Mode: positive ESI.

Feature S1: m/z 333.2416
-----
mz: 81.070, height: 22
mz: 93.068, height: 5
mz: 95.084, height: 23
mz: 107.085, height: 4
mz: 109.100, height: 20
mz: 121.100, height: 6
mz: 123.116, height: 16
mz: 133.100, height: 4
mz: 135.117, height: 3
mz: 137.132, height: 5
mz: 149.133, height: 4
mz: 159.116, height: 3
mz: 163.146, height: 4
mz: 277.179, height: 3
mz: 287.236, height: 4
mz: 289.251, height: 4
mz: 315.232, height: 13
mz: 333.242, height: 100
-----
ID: Likely formula C21H32O3 ([M+H]+, ion C21H33O3+). Estimated probability 0.73. RT = 541 s.
Peaks:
- m/z 81.070 C6H9+
- m/z 93.068 C7H9+
- m/z 95.084 C7H11+
- m/z 107.085 C8H11+
- m/z 109.100 C8H13+
- m/z 121.100 C9H13+
- m/z 123.116 C9H15+
- m/z 133.100 C10H13+
- m/z 135.117 C10H15+
- m/z 137.132 C10H17+
- m/z 149.133 C11H17+
- m/z 159.116 C12H15+
- m/z 163.146 C12H19+
- m/z 287.236 C20H31O+ (CH2O2 lost)
- m/z 289.251 C20H33O+ (CO2 lost)
- m/z 333.242 C21H33O3+ (precursor)

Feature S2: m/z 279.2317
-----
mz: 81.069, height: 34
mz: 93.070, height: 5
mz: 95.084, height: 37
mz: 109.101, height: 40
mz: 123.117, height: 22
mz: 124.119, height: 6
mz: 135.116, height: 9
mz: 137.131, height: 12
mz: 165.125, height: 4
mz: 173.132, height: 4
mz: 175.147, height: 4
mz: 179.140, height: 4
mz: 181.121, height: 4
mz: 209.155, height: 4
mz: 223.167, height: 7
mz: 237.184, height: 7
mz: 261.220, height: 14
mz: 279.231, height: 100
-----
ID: Likely the lipid FA 18:3 (C18H30O2, [M+H]+). Estimated probability 0.80. RT = 531 s.
Peaks:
- m/z 81.069 C6H9+
- m/z 93.070 C7H9+
- m/z 95.084 C7H11+
- m/z 109.101 C8H13+
- m/z 123.117 C9H15+
- m/z 135.116 C10H15+
- m/z 137.131 C10H17+
- m/z 175.147 C13H19+
- m/z 181.121 C11H17O2+ (C7H14 lost)
- m/z 223.167 C14H23O2+ (C4H8 lost)
- m/z 237.184 C15H25O2+ (C3H6 lost)
- m/z 261.220 C18H29O+ (H2O lost)
- m/z 279.231 C18H31O2+ (precursor)

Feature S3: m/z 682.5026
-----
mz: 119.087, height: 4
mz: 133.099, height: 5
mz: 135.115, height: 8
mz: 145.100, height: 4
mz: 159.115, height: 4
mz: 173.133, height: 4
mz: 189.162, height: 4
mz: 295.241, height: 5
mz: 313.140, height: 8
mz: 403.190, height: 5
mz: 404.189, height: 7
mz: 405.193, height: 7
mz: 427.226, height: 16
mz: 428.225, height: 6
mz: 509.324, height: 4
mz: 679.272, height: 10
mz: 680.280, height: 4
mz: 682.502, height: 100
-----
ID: By mass alone: 145.100 C11H13+. RT = 581 s

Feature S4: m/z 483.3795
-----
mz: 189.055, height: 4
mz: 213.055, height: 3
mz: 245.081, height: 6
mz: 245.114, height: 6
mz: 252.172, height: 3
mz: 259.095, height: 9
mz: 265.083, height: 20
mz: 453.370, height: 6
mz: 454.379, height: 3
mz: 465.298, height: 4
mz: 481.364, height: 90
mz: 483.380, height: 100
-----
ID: Best ion formula, uncertain: C30H52NaO3+. A better scan would help confirm this. RT = 574 s

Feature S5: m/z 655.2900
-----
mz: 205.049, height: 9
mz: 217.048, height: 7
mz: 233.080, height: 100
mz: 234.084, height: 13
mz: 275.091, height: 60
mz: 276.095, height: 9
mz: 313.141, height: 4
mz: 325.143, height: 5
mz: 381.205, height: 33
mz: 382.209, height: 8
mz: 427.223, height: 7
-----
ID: Best ion formula, uncertain: C39H43O9+. Estimated probability 0.58. RT = 582 s.
Structure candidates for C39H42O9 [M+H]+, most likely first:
- C=CC(C)(C)c1cc2c(OC3c4c(cc(OC)c5ccc(=O)oc45)OC(C)(C)C3O)c3c(c(C(C)(C)C=C)c2oc1=O)OC(C)(C)C=C3 (in silico), p=0.15
- none of these, p=0.85
Peaks:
- m/z 205.049 C11H9O4+
- m/z 217.048 C12H9O4+
- m/z 233.080 C13H13O4+
- m/z 381.205 C24H29O4+
- m/z 427.223 C29H31O3+

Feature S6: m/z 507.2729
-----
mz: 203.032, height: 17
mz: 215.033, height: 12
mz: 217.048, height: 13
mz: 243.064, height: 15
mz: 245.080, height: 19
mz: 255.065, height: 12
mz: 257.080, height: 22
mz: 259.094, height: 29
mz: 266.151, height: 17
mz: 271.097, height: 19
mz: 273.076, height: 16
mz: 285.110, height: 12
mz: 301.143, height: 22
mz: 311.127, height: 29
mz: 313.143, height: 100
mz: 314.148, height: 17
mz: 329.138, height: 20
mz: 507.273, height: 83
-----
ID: Best ion formula, uncertain: C31H39O6+. Estimated probability 0.57. RT = 542 s.
Peaks:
- m/z 203.032 C11H7O4+
- m/z 215.033 C12H7O4+
- m/z 217.048 C12H9O4+
- m/z 243.064 C14H11O4+
- m/z 245.080 C14H13O4+
- m/z 257.080 C15H13O4+
- m/z 285.110 C17H17O4+
- m/z 301.143 C18H21O4+
- m/z 311.127 C19H19O4+
- m/z 313.143 C19H21O4+
- m/z 507.273 C31H39O6+ (precursor)

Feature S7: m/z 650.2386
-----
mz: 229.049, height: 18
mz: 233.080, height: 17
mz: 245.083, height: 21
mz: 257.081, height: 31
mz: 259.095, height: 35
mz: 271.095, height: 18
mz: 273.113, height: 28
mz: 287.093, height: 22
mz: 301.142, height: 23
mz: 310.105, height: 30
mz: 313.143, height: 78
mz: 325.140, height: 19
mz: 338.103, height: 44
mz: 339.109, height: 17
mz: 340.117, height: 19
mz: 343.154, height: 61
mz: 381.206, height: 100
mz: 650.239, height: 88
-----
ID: Best ion formula, uncertain: C38H36NO9+. A better scan would help confirm this. Estimated probability 0.69. RT = 565 s.
Peaks:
- m/z 233.080 C13H13O4+
- m/z 259.095 C15H15O4+
- m/z 271.095 C16H15O4+
- m/z 273.113 C19H15NO+•
- m/z 287.093 C19H13NO2+•
- m/z 301.142 C18H21O4+
- m/z 310.105 C18H16NO4+
- m/z 339.109 C19H17NO5+•
- m/z 340.117 C19H18NO5+
- m/z 343.154 C23H21NO2+•
- m/z 381.206 C27H27NO+•
- m/z 650.239 C38H36NO9+ (precursor)

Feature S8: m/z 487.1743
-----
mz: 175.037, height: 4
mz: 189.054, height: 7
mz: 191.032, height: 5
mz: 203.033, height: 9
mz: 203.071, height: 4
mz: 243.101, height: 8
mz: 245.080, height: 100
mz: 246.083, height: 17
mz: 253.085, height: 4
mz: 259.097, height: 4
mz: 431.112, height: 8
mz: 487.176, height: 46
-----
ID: Likely formula C29H26O7 ([M+H]+, ion C29H27O7+). Likely class: Coumarins and derivatives. Estimated probability 0.82. RT = 570 s.
Peaks:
- m/z 189.054 C11H9O3+
- m/z 191.032 C10H7O4+
- m/z 203.033 C11H7O4+
- m/z 245.080 C14H13O4+
- m/z 253.085 C16H13O3+
- m/z 487.176 C29H27O7+ (precursor)

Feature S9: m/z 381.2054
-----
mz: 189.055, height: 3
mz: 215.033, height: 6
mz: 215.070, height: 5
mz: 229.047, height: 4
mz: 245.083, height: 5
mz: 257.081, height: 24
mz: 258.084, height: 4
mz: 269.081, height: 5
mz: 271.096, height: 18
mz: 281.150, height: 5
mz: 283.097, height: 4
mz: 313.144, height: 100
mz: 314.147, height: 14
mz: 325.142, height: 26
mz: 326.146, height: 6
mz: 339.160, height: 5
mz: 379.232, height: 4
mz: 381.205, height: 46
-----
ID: The ion is C24H29O4+. A better scan would help confirm this. RT = 596 s

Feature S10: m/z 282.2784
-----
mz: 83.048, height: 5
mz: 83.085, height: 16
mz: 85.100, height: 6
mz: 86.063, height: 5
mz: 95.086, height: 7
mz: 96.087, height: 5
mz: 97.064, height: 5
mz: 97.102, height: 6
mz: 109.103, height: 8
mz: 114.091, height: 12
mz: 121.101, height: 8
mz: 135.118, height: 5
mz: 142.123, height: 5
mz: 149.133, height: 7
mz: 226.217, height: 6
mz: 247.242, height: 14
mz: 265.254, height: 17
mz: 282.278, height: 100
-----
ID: The ion is C18H36NO+. RT = 559 s

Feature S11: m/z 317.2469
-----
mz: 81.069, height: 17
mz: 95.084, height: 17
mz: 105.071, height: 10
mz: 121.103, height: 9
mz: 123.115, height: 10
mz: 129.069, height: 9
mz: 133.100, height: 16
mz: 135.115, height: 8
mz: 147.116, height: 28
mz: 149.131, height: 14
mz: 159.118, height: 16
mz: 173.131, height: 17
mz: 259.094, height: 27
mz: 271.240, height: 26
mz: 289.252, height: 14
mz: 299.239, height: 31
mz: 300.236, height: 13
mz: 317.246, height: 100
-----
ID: The ion is C21H33O2+. RT = 577 s

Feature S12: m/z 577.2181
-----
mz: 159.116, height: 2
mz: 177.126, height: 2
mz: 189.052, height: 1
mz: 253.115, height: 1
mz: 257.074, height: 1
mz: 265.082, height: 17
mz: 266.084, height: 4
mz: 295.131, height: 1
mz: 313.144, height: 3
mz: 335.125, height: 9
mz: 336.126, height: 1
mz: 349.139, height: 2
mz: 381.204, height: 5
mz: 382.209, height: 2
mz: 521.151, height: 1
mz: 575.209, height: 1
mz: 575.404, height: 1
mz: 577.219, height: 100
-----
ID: Likely formula C34H34O7 ([M+Na]+, ion C34H34NaO7+). Likely class: Coumarins and derivatives. A better scan would help confirm this. Estimated probability 0.92. RT = 556 s.
Structure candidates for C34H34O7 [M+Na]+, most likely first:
- C=CC(C)(C)c1c2c3c(c4ccc(=O)oc14)OC(C)(C=Cc1c(OC)ccc4ccc(=O)oc14)CC3CC(C)(C)O2, p=0.11
- C=CC(C)(C)c1c2c3c(c4ccc(=O)oc14)OC(C)(C=Cc1cc4ccc(=O)oc4cc1OC)CC3CC(C)(C)O2 (in silico), p=0.06
- none of these, p=0.83
Peaks:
- m/z 159.116 C12H15+
- m/z 177.126 C12H17O+
- m/z 265.082 C15H14NaO3+
- m/z 295.131 C19H19O3+
- m/z 335.125 C19H20NaO4+
- m/z 349.139 C20H22NaO4+
- m/z 381.204 C24H29O4+
- m/z 577.219 C34H34NaO7+ (precursor)

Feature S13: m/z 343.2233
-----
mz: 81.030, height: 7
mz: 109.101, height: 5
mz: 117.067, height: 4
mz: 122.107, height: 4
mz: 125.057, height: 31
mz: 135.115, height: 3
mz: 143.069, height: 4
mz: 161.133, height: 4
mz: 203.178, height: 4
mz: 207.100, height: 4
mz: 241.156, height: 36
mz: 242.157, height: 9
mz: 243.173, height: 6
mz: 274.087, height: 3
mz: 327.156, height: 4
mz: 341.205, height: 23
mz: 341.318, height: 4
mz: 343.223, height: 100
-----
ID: Best ion formula, uncertain: C20H32NaO3+. RT = 530 s

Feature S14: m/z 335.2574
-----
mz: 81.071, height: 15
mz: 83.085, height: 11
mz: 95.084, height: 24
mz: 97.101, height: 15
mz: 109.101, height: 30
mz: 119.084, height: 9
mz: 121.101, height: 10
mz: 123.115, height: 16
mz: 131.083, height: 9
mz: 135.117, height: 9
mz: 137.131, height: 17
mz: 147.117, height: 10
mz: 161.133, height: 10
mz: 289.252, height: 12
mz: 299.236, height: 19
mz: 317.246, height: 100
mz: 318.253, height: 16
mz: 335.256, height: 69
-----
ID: The ion is C21H35O3+. A better scan would help confirm this. Estimated probability 0.90. RT = 578 s.
Peaks:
- m/z 83.085 C6H11+
- m/z 95.084 C7H11+
- m/z 97.101 C7H13+
- m/z 109.101 C8H13+
- m/z 121.101 C9H13+
- m/z 289.252 C20H33O+ (CH2O2 lost)
- m/z 299.236 C21H31O+ (2 H2O lost)
- m/z 317.246 C21H33O2+ (H2O lost)
- m/z 318.253 C21H34O2+•
- m/z 335.256 C21H35O3+ (precursor)

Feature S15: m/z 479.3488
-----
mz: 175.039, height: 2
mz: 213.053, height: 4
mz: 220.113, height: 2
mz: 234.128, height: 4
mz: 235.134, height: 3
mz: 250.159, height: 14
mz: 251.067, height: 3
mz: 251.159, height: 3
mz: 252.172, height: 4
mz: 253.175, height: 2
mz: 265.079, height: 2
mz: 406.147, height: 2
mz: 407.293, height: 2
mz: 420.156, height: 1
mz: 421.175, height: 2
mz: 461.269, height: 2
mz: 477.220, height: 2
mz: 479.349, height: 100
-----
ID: Best ion formula, uncertain: C30H48NaO3+. A better scan would help confirm this. RT = 578 s

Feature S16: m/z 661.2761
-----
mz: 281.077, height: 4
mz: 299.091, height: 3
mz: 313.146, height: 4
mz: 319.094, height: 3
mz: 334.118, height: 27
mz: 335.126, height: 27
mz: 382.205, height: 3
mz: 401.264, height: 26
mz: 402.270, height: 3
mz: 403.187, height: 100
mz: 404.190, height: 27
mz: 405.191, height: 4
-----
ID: Likely formula C39H42O8 ([M+Na]+, ion C39H42NaO8+). Estimated probability 0.80. RT = 562 s.
Peaks:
- m/z 334.118 C21H18O4+•
- m/z 335.126 C21H19O4+

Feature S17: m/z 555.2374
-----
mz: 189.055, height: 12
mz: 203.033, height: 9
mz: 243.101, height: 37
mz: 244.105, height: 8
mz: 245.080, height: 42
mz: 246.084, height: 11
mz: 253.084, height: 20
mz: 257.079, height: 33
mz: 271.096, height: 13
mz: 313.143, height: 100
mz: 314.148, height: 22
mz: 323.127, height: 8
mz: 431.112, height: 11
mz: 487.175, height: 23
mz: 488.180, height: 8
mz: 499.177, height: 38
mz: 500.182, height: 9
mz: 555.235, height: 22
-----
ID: Likely formula C34H34O7 ([M+H]+, ion C34H35O7+). Estimated probability 0.89. RT = 563 s.
Peaks:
- m/z 189.055 C11H9O3+
- m/z 203.033 C11H7O4+
- m/z 243.101 C15H15O3+
- m/z 245.080 C14H13O4+
- m/z 253.084 C16H13O3+
- m/z 257.079 C15H13O4+
- m/z 271.096 C16H15O4+
- m/z 313.143 C19H21O4+
- m/z 555.235 C34H35O7+ (precursor)

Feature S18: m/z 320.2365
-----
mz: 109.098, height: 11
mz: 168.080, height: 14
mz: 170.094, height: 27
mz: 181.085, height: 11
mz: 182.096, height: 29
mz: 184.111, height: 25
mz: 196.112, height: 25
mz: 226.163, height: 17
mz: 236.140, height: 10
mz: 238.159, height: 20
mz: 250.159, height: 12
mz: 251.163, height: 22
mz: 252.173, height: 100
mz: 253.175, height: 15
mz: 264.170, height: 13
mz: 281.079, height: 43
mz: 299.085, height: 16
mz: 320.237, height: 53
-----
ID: Precursor loses C5H8 to 252.173. By mass alone: 168.080 C12H10N+. RT = 582 s

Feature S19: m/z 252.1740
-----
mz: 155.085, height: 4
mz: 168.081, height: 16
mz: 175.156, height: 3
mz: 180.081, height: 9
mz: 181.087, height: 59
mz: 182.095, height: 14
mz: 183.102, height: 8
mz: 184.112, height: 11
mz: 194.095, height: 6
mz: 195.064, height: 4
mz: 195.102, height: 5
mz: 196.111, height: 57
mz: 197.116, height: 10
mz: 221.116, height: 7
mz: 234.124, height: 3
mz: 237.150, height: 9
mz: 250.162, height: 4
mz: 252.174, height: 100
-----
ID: Likely formula C18H21N ([M+H]+, ion C18H22N+). Estimated probability 0.88. RT = 570 s.
Peaks:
- m/z 155.085 C12H11+ (C6H11N lost)
- m/z 168.081 C12H10N+ (C6H12 lost)
- m/z 181.087 C13H11N+•
- m/z 182.095 C13H12N+ (C5H10 lost)
- m/z 184.112 C13H14N+ (C5H8 lost)
- m/z 194.095 C14H12N+ (C4H10 lost)
- m/z 196.111 C14H14N+ (C4H8 lost)
- m/z 237.150 C17H19N+•
- m/z 252.174 C18H22N+ (precursor)

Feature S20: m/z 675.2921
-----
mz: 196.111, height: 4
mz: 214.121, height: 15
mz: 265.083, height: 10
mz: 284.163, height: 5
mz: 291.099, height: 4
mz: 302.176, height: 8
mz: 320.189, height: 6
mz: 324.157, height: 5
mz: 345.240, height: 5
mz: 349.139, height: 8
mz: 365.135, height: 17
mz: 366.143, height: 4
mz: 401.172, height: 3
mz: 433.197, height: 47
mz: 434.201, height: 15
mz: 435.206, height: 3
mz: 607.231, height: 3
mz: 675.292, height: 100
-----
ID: Best ion formula, uncertain: C40H44NaO8+. A better scan would help confirm this. Estimated probability 0.69. RT = 541 s.
Peaks:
- m/z 265.083 C15H14NaO3+
- m/z 291.099 C19H15O3+
- m/z 345.240 C22H33O3+
- m/z 349.139 C20H22NaO4+
- m/z 365.135 C20H22NaO5+
- m/z 675.292 C40H44NaO8+ (precursor)

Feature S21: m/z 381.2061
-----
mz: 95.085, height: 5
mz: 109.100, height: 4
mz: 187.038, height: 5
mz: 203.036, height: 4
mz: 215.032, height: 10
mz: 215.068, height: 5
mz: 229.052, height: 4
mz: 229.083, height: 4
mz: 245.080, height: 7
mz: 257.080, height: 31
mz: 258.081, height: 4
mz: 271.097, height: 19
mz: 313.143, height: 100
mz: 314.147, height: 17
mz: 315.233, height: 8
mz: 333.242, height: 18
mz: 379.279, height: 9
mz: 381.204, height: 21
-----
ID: Best ion formula, uncertain: C24H29O4+. A better scan would help confirm this. RT = 567 s

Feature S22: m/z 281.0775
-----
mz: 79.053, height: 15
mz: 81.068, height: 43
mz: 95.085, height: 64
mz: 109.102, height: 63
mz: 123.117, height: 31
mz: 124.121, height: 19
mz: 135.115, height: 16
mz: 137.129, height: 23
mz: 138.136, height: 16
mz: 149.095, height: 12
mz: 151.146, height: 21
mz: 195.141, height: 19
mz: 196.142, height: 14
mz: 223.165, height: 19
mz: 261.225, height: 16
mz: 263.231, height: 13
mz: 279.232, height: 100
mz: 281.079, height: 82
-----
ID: By mass alone: 95.085 C7H11+. RT = 531 s

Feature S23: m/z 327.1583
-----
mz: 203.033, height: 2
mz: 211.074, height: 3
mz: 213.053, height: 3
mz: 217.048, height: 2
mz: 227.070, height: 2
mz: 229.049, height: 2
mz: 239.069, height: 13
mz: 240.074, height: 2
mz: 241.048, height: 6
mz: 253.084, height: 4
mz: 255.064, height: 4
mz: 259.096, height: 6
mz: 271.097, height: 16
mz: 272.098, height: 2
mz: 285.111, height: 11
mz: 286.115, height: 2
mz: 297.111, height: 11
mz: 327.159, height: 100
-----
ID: Likely formula C20H22O4 ([M+H]+, ion C20H23O4+). Estimated probability 1.00. RT = 541 s.
Structure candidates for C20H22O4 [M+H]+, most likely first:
- Dentatin, C=CC(C)(C)c1c2c(c(OC)c3ccc(=O)oc13)C=CC(C)(C)O2, p=0.29
- C=CC(C)(C)c1c(OC)c2c(c3ccc(=O)oc13)OC(C)(C)C=C2, p=0.17
- none of these, p=0.54
Peaks:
- m/z 203.033 C11H7O4+
- m/z 211.074 C14H11O2+
- m/z 213.053 C13H9O3+
- m/z 217.048 C12H9O4+
- m/z 227.070 C14H11O3+
- m/z 229.049 C13H9O4+ (C7H14 lost)
- m/z 239.069 C15H11O3+ (C5H12O lost)
- m/z 241.048 C14H9O4+ (C6H14 lost)
- m/z 253.084 C16H13O3+ (C4H10O lost)
- m/z 255.064 C15H11O4+ (C5H12 lost)
- m/z 285.111 C17H17O4+ (C3H6 lost)
- m/z 297.111 C18H17O4+ (C2H6 lost)
- m/z 327.159 C20H23O4+ (precursor)

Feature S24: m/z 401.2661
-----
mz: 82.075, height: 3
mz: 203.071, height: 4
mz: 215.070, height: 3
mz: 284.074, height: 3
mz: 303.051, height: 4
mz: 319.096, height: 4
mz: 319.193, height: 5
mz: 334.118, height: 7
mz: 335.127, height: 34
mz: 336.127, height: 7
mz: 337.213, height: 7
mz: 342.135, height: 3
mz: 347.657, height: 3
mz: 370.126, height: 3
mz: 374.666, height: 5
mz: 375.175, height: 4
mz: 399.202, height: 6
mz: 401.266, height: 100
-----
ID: Best ion formula, uncertain: C23H38NaO4+. This ion alone may not settle the call. RT = 568 s

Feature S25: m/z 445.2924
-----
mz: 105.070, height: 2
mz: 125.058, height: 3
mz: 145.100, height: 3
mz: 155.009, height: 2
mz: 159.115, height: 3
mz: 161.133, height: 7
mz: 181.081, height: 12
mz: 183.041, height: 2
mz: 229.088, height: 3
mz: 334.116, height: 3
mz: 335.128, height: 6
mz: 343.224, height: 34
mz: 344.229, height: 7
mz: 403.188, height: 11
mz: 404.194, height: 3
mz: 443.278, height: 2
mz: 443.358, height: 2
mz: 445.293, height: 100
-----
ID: Best ion formula, uncertain: C25H42NaO5+. A better scan would help confirm this. RT = 547 s

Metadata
Species: Citrus sinensis
Instrument: maXis 4G
Preparation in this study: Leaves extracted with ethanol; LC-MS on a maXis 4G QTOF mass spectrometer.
Extract: ethanol
Material: leaf
Method: maXis 4G LC-MS
Title: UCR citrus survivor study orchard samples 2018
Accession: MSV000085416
